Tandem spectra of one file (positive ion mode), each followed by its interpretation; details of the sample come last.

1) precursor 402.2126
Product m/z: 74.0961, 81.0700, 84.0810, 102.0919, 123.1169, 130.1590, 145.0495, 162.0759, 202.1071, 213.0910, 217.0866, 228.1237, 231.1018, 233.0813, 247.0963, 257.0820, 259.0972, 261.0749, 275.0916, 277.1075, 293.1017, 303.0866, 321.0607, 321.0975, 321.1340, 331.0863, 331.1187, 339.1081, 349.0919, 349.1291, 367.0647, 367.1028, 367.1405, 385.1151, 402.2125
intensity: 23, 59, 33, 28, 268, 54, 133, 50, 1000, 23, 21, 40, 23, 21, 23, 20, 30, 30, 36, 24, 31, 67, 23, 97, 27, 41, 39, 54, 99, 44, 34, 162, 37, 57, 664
ion: -, C6H9+, -, -, C9H15+, C8H20N+, C6H9O4+, C6H12NO4+, C9H16NO4+, -, -, -, -, -, -, -, -, -, -, -, -, -, -, -, -, -, -, -, -, -, -, -, -, -, precursor
Assignment: Likely formula C19H31NO8 ([M+H]+, ion C19H32NO8+). Likely class: Carboxylic acids and derivatives. Retention 2.9 min.
Chance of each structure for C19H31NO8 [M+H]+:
- 22% CC1(C)CC(OC(=O)CCC(=O)O)CC(C)(C)N1CCOC(=O)CCC(=O)O (in silico)
- 78% none of these

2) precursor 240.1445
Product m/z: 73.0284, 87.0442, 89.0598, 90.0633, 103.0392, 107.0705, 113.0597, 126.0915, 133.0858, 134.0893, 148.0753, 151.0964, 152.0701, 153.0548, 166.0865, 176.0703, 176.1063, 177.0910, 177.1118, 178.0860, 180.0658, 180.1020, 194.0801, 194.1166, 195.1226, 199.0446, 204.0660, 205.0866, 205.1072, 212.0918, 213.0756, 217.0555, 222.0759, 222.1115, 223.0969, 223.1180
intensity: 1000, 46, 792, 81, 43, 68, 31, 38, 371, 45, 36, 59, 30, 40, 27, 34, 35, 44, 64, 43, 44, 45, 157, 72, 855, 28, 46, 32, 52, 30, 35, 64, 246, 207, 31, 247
ion: C3H5O2+, C4H7O2+, C4H9O2+ (piece *CCOCCO), -, C4H7O3+, C4H11O3+, -, -, C6H13O3+ (piece *CCOCCOCCO), -, -, C6H15O4+ (C3H7NO2 lost), -, -, -, -, -, -, C8H17O4+ (piece *CCOCCOCCOCCO), -, -, -, -, -, C8H19O5+ (CH3NO lost), -, -, -, C9H17O5+ (H2O + NH3 lost), -, -, -, -, -, -, C9H19O6+ (NH3 lost)
Assignment: [M+NH4]+ of C9H18O6, probably 2-[2-[2-(2-hydroxyethoxy)ethoxy]ethoxy]ethyl formate, O=COCCOCCOCCOCCO. Likely class: Carboxylic acids and derivatives. Retention 2.9 min.
Chance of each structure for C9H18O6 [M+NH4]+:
- 72% 2-[2-[2-(2-hydroxyethoxy)ethoxy]ethoxy]ethyl formate, O=COCCOCCOCCOCCO
- 28% none of these

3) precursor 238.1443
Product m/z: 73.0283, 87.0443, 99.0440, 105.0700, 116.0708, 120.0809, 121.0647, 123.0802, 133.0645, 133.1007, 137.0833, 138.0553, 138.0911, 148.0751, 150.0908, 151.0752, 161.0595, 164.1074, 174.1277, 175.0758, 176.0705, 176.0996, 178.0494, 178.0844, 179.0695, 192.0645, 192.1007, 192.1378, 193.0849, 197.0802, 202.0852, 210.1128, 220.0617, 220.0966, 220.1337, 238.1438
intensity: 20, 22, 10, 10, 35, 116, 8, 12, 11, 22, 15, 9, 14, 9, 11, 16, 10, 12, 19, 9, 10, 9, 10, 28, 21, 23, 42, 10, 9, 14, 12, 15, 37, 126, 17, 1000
ion: C3H5O2+, C4H7O2+, C5H7O2+, C8H9+, C5H10NO2+, C8H10N+, C8H9O+, C8H11O+, C9H9O+, C10H13+, C8H11NO+•, C7H8NO2+, C8H12NO+, C9H10NO+ (C4H10O2 lost), C9H12NO+ (C4H8O2 lost), C9H11O2+ (C4H9NO lost), C10H9O2+ (C3H11NO lost), C10H14NO+ (C3H6O2 lost), C12H16N+ (CH2O2 + H2O lost), C11H11O2+ (C2H9NO lost), C10H10NO2+ (C3H10O lost), -, -, -, C10H11O3+ (C3H9N lost), -, -, C12H18NO+ (CH2O2 lost), -, -, -, C11H16NO3+ (C2H4 lost), -, -, C13H18NO2+ (H2O lost), precursor
Assignment: Likely formula C13H19NO3 ([M+H]+, ion C13H20NO3+). Retention 3.0 min.

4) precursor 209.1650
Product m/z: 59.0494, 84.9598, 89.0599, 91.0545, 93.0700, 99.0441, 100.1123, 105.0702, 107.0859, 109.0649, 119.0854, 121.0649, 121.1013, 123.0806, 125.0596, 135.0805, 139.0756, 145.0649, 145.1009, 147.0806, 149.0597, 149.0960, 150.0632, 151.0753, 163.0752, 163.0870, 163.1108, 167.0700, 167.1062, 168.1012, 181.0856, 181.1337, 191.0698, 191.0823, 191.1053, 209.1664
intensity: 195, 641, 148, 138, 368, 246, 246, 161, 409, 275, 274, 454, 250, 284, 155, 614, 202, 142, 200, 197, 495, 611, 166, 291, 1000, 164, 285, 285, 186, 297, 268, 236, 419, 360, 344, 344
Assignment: Ion formula probably C12H21N2O+. Retention 3.0 min.

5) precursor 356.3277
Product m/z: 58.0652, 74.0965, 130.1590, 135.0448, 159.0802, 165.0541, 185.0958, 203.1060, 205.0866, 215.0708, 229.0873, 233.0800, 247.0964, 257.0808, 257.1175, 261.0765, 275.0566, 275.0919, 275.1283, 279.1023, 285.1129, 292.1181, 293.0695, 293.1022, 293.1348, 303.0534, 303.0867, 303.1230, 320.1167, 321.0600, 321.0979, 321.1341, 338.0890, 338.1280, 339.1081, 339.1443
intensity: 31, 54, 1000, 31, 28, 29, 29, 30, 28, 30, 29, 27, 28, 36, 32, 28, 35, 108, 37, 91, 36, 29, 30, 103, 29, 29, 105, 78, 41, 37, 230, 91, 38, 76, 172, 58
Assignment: By mass alone: 130.1590 C8H20N+, 74.0965 C4H12N+. No formula scored well. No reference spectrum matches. Retention 3.0 min.

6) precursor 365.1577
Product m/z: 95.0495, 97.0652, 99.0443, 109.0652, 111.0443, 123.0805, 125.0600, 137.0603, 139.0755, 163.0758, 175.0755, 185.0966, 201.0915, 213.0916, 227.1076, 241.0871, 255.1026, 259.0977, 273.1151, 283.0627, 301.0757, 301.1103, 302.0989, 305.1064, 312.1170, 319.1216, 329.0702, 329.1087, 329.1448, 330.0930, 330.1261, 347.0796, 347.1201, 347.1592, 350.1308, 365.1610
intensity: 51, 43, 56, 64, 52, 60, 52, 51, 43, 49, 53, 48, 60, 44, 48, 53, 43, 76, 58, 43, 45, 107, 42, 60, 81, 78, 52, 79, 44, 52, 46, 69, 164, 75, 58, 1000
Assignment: By mass alone: 125.0600 C7H9O2+, 111.0443 C6H7O2+, 109.0652 C7H9O+, 99.0443 C5H7O2+, 97.0652 C6H9O+, 95.0495 C6H7O+. No formula scored well. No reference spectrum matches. Retention 3.1 min.

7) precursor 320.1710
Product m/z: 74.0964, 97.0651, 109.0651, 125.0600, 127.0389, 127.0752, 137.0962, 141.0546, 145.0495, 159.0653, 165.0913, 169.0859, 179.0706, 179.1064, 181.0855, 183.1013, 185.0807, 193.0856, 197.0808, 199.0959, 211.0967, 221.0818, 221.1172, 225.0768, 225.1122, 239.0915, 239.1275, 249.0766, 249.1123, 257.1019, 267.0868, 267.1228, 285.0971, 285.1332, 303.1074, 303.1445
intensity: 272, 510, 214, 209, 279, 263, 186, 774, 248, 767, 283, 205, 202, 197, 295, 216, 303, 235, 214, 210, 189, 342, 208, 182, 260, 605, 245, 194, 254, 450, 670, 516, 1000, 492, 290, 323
ion: -, C6H9O+, C7H9O+, C7H9O2+, C6H7O3+, C7H11O2+, C9H13O+, C7H9O3+, C6H9O4+, C7H11O4+, C10H13O2+, C9H13O3+, -, C11H15O2+, -, C10H15O3+, C9H13O4+, C11H13O3+, -, C10H15O4+, C11H15O4+, C12H13O4+ (C2H13NO3 lost), C13H17O3+ (CH9NO4 lost), C11H13O5+ (C3H13NO2 lost), C12H17O4+ (C2H9NO3 lost), C12H15O5+ (C2H11NO2 lost), C13H19O4+ (CH7NO3 lost), -, C14H17O4+ (H9NO3 lost), C12H17O6+ (C2H9NO lost), -, C14H19O5+ (2 H2O + NH3 lost), -, C14H21O6+ (H2O + NH3 lost), -, C14H23O7+ (NH3 lost)
Assignment: Ion formula probably C14H26NO7+. Retention 3.1 min.

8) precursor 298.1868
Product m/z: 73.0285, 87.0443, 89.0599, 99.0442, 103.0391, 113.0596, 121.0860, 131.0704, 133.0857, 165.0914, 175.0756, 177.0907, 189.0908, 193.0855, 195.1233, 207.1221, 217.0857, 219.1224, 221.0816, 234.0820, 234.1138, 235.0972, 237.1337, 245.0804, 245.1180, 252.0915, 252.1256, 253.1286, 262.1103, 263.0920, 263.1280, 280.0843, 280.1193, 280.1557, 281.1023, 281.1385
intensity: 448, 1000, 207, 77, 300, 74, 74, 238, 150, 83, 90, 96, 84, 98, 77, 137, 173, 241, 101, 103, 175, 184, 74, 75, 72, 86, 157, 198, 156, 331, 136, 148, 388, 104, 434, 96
ion: C3H5O2+, C4H7O2+, C4H9O2+, C5H7O2+, C4H7O3+, C6H9O2+, C5H13O3+, C6H11O3+, C6H13O3+, C10H13O2+, -, -, -, -, C8H19O5+, C9H19O5+ (C3H9NO2 lost), -, C10H19O5+ (C2H9NO2 lost), -, -, -, -, C10H21O6+ (C2H7NO lost), -, -, -, -, C10H21O7+ (C2H7N lost), -, -, -, -, -, -, -, -
Assignment: Likely formula C12H24O7 ([M+NH4]+, ion C12H28NO7+). A better scan would help confirm this. Retention 3.2 min.

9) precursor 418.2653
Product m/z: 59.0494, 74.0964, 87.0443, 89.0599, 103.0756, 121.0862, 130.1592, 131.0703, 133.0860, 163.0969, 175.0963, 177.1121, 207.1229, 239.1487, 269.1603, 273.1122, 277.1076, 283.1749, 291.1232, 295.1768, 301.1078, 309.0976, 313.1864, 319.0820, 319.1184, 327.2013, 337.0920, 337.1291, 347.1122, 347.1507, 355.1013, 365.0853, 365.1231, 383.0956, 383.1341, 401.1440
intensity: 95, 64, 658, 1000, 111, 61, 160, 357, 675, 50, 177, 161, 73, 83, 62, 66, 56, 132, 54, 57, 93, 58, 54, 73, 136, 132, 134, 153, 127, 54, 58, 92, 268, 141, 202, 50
ion: C3H7O+, -, C4H7O2+, C4H9O2+, C5H11O2+, C5H13O3+, -, C6H11O3+, C6H13O3+, C7H15O4+, C8H15O4+, C8H17O4+, C9H19O5+, C10H23O6+, C11H25O7+, -, -, C12H27O7+, -, -, -, -, C13H29O8+, -, -, C14H31O8+ (C3H9NO2 lost), -, -, -, -, -, -, -, -, -, -
Assignment: Likely formula C17H36O10 ([M+NH4]+, ion C17H40NO10+). Retention 3.2 min.
Chance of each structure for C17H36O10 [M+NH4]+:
- 26% COC(O)COCCOCCOCCOCCOCCOCCOCCO
- 74% none of these

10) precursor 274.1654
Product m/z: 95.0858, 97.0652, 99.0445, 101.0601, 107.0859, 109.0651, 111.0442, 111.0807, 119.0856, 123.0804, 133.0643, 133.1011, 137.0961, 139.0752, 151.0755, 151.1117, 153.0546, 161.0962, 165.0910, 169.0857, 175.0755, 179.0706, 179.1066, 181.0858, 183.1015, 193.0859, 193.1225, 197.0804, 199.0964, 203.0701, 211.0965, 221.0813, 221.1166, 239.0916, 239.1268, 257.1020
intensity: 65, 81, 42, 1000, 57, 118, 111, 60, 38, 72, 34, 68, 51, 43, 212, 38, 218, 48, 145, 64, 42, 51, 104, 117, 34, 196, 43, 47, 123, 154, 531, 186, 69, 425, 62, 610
ion: C7H11+, C6H9O+, C5H7O2+, C5H9O2+, C8H11+, C7H9O+, C6H7O2+, C7H11O+, -, C8H11O+, -, C10H13+, C9H13O+, C8H11O2+, -, -, -, C11H13O+, C10H13O2+, C9H13O3+, C11H11O2+ (C2H13NO3 lost), C10H11O3+ (C3H13NO2 lost), C11H15O2+ (C2H9NO3 lost), C10H13O3+ (C3H11NO2 lost), -, C11H13O3+ (C2H11NO2 lost), C12H17O2+ (CH7NO3 lost), C10H13O4+ (C3H11NO lost), C10H15O4+ (C3H9NO lost), -, C11H15O4+ (C2H9NO lost), -, C13H17O3+ (2 H2O + NH3 lost), -, C13H19O4+ (H2O + NH3 lost), -
Assignment: Ion formula probably C13H24NO5+. Retention 3.3 min.

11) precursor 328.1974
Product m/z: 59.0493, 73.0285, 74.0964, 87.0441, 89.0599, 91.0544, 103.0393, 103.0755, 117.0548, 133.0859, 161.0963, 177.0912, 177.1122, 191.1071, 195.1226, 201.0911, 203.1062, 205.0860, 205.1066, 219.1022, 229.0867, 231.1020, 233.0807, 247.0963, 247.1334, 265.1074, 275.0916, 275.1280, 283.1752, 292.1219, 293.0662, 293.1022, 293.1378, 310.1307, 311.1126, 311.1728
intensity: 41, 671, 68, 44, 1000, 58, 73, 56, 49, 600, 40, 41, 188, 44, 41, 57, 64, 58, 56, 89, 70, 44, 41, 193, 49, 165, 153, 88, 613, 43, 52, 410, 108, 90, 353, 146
ion: C3H7O+, C3H5O2+, C4H12N+, C4H7O2+, C4H9O2+, C7H7+, C4H7O3+, C5H11O2+, C5H9O3+, C6H13O3+, -, C11H13O2+, C8H17O4+, -, C8H19O5+, -, -, -, -, -, -, -, -, -, -, -, -, -, C12H27O7+ (CH3NO lost), -, -, -, -, -, -, -
Assignment: Ion formula probably C13H30NO8+. Retention 3.3 min.

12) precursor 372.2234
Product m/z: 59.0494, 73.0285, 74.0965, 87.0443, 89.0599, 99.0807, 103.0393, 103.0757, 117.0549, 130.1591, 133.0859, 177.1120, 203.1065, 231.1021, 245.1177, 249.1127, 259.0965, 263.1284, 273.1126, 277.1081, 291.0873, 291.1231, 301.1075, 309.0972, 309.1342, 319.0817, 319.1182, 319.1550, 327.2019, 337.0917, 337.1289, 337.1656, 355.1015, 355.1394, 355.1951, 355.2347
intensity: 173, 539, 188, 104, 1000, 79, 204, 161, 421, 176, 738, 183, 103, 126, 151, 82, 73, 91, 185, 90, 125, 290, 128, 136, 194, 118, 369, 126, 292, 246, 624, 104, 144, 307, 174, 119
ion: C3H7O+, C3H5O2+, -, C4H7O2+, C4H9O2+, C6H11O+, C4H7O3+, C5H11O2+, C5H9O3+, -, C6H13O3+, C8H17O4+, C13H15O2+, -, -, -, -, -, -, -, -, -, -, -, -, -, -, -, C14H31O8+ (CH3NO lost), -, -, -, -, -, C15H31O9+ (NH3 lost), -
Assignment: [M+NH4]+ of C15H30O9; best candidate, uncertain: O=C(O)CCOCCOCCOCCOCCOCCOCCO. A better scan would help confirm this. Retention 3.5 min.
Chance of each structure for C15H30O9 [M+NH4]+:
- 62% O=C(O)CCOCCOCCOCCOCCOCCOCCO
- 38% none of these

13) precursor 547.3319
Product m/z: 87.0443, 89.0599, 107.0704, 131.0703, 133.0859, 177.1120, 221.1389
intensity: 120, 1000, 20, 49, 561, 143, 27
ion: C4H7O2+, C4H9O2+ (piece *CCOCCO), -, C6H11O3+, C6H13O3+ (piece *CCOCCOCCO), C8H17O4+ (piece *CCOCCOCCOCCO), -
Assignment: [M+H]+ of C24H50O13, probably dodecaethylene glycol, OCCOCCOCCOCCOCCOCCOCCOCCOCCOCCOCCOCCO. Likely class: Organooxygen compounds. Retention 3.6 min.
Chance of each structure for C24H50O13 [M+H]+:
- 84% dodecaethylene glycol, OCCOCCOCCOCCOCCOCCOCCOCCOCCOCCOCCOCCO
- 16% none of these

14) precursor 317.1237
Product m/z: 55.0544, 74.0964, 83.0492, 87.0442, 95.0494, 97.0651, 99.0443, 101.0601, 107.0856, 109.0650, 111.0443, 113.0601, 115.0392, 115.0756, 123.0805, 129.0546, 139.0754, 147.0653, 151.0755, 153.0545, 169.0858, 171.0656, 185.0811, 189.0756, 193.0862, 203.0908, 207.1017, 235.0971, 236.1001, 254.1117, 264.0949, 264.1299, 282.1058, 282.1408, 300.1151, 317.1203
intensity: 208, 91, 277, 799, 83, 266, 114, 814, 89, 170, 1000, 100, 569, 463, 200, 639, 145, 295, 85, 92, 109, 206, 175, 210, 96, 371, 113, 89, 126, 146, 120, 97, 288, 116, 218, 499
ion: C4H7+, -, C5H7O+, C4H7O2+, C6H7O+, C6H9O+, C5H7O2+, C5H9O2+, C8H11+, C7H9O+, C6H7O2+, C6H9O2+, C5H7O3+, C6H11O2+, C8H11O+, C6H9O3+, C8H11O2+, C6H11O4+, C9H11O2+, C8H9O3+, C9H13O3+, C8H11O4+, C9H13O4+, C8H13O5+, C11H13O3+, C9H15O5+, C12H15O3+, C13H15O4+ (CH6O4 lost), -, -, -, -, -, -, -, precursor
Assignment: Ion formula probably C14H21O8+. Retention 3.6 min.

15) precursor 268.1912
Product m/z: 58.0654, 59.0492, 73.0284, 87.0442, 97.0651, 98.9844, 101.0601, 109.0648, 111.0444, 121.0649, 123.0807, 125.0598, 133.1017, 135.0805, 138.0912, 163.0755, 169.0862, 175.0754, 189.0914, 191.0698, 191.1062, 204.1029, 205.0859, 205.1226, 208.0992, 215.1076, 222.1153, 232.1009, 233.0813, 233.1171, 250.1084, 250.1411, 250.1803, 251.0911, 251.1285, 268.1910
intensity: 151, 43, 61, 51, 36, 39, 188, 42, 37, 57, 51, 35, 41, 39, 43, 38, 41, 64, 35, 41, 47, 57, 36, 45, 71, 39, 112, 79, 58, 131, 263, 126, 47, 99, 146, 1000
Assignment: Composition C15H26NO3+; not identified further. Retention 3.6 min.

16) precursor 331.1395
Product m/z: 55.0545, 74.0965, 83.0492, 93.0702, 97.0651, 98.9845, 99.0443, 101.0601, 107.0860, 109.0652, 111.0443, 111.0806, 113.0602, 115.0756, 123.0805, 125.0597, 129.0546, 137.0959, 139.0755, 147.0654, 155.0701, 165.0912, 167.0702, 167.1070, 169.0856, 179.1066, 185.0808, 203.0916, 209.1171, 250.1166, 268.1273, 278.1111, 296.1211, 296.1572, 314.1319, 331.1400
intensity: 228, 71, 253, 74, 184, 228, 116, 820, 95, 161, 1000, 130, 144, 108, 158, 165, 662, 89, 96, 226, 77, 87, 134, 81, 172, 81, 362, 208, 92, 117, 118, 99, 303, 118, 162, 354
ion: C4H7+, -, C5H7O+, C7H9+, C6H9O+, -, C5H7O2+, C5H9O2+, C8H11+, C7H9O+, C6H7O2+, C7H11O+, C6H9O2+, C6H11O2+, C8H11O+, C7H9O2+, C6H9O3+, C9H13O+, C8H11O2+, C6H11O4+, C8H11O3+, C10H13O2+, C9H11O3+, C10H15O2+, C9H13O3+, C11H15O2+, C9H13O4+, C9H15O5+, C12H17O3+, -, -, -, -, -, -, precursor
Assignment: Likely formula C15H22O8 ([M+H]+, ion C15H23O8+). Retention 3.8 min.

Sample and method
Study organism: Cyanobacteria
Instrument: Q Exactive
Study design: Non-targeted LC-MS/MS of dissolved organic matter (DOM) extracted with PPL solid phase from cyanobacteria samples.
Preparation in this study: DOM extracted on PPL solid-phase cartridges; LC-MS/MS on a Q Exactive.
Extract: PPL solid phase extraction
Material: dissolved organic matter PPL extract
Title: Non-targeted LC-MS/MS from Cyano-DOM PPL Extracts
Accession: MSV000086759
